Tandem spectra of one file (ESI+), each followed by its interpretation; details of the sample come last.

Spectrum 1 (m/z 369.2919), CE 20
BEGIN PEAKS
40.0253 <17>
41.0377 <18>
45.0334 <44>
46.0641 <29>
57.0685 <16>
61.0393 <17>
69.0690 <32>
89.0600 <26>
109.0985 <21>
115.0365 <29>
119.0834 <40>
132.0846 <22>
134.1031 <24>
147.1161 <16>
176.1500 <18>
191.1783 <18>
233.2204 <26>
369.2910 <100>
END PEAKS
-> Low-mass fragments fit 89.0600 C4H9O2+, 69.0690 C5H9+, 57.0685 C4H9+, 46.0641 C2H8N+, 45.0334 C2H5O+, 41.0377 C3H5+. Often a marker: 89.0600 (polyethylene glycol unit); isomers are possible. The spectrum may be mixed. RT 1215 s.

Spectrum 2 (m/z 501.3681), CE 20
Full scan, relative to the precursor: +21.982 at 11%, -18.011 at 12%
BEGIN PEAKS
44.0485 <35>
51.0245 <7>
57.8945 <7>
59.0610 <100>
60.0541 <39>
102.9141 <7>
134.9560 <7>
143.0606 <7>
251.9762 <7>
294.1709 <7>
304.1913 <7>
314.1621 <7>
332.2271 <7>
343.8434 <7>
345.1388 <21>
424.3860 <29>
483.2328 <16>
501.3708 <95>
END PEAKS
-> Low-mass fragments fit 59.0610 C2H7N2+, 51.0245 C4H3+, 44.0485 C2H6N+. RT 1216 s.

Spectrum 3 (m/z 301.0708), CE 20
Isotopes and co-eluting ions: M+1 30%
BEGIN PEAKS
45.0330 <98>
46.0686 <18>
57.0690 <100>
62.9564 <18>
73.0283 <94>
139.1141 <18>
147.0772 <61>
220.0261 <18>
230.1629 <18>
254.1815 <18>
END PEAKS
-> Low-mass fragments fit 73.0283 C3H5O2+, 57.0690 C4H9+, 45.0330 C2H5O+. RT 1216 s.

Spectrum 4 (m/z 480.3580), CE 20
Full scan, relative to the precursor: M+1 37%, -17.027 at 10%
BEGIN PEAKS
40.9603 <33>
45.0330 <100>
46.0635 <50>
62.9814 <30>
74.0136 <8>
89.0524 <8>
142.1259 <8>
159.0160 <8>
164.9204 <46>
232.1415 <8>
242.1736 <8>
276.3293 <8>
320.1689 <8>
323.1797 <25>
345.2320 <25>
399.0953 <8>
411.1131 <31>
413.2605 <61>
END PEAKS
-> Low-mass fragments fit 46.0635 C2H8N+, 45.0330 C2H5O+. RT 1217 s.

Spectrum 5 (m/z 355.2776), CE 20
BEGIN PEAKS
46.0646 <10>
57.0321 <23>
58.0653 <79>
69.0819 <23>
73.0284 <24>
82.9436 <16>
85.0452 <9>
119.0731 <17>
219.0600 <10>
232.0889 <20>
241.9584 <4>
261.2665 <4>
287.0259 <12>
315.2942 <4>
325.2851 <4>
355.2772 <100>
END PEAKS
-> Low-mass fragments fit 73.0284 C3H5O2+, 58.0653 C3H8N+, 57.0321 C3H5O+, 46.0646 C2H8N+. RT 1262 s.

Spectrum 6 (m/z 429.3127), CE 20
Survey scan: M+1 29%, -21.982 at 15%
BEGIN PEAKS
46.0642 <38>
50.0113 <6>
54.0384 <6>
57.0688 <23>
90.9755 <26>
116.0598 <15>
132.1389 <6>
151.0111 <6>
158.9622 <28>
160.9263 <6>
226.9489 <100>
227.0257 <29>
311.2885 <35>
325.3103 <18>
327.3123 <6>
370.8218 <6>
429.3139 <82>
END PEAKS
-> Low-mass fragments fit 132.1389 C7H18NO+, 57.0688 C4H9+, 46.0642 C2H8N+. RT 1264 s.

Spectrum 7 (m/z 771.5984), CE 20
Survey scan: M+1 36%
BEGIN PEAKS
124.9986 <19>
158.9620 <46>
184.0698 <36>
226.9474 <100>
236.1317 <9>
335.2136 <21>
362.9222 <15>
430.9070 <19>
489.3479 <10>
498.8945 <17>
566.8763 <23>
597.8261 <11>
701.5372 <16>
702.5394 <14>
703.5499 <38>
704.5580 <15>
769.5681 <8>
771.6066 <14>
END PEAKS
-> Best ion formula, uncertain: C43H84N2O7P+. RT 1265 s.

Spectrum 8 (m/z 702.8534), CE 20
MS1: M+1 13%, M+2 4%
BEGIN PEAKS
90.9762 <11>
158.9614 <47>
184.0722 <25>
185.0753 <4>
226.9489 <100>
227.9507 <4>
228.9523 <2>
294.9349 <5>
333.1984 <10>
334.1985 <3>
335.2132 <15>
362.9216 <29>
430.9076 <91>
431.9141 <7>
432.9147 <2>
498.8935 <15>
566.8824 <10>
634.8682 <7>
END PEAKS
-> Likely salt cluster ion: C10H6O16F6Na9+. (p = 0.91). RT 1266 s.

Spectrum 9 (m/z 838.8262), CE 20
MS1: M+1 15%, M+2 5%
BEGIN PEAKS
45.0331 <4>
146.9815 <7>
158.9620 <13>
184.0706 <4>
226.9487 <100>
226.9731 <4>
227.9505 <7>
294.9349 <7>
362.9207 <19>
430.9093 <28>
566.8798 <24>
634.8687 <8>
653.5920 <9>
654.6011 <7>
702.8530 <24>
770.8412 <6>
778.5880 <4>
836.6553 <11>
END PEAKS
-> Likely salt cluster ion: C12H8O20F6Na11+. (p = 0.77). RT 1266 s.

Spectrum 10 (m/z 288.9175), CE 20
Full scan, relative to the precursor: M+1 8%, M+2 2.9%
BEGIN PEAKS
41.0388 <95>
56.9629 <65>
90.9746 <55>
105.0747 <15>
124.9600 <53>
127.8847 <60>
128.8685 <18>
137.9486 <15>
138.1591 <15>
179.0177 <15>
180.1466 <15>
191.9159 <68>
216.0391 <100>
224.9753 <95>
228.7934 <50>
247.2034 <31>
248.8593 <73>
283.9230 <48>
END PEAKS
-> Likely inorganic or metal-containing ion. (p = 0.65). RT 1267 s.

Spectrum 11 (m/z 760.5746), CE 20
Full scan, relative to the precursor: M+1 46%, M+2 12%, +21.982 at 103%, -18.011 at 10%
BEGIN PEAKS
60.0792 <3>
124.9974 <4>
184.0704 <100> = C5H15NO4P+
185.0739 <6>
472.8484 <2>
758.5574 <8>
760.5701 <21>
END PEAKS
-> Ion C42H83NO8P+, likely [M+H]+ of C42H82NO8P; structure open. This scan alone may not settle the call. (p = 0.84). RT 1268 s.

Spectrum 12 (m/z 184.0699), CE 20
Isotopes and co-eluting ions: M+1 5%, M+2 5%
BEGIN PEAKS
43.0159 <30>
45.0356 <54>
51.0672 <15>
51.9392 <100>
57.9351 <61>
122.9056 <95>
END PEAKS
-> Best ion formula, uncertain: C5H15NO4P+. May be an in-source fragment. Much of the strong signal is not assigned to this ion. RT 1269 s.

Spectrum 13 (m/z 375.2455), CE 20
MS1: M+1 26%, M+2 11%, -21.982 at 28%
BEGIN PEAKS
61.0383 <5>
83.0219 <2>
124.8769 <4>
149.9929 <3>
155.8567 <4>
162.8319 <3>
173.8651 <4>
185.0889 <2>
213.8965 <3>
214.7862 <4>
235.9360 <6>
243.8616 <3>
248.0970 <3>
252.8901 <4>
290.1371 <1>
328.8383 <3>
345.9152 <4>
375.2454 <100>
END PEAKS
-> Best ion formula, uncertain: C21H36NaO4+. Another ion of the same compound would help confirm this. RT 1289 s.

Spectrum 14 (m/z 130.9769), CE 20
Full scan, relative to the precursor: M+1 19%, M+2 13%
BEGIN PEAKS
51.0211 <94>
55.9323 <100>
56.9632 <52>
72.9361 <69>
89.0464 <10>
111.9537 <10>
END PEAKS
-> Likely inorganic or metal-containing ion. This scan alone may not settle the call. (p = 0.78). RT 1294 s.

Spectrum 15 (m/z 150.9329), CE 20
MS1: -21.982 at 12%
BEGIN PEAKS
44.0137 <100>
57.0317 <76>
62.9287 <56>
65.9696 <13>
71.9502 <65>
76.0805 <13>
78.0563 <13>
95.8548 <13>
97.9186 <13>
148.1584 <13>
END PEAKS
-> Unassigned. RT 1296 s.

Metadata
Organism: Homo sapiens
Mass spectrometer: Bruker TIMS tof MS
Extract: FASP filtrate
Material: urine
Sample metadata: sample source: Urine; factor: Metabolite peak Area
Dataset: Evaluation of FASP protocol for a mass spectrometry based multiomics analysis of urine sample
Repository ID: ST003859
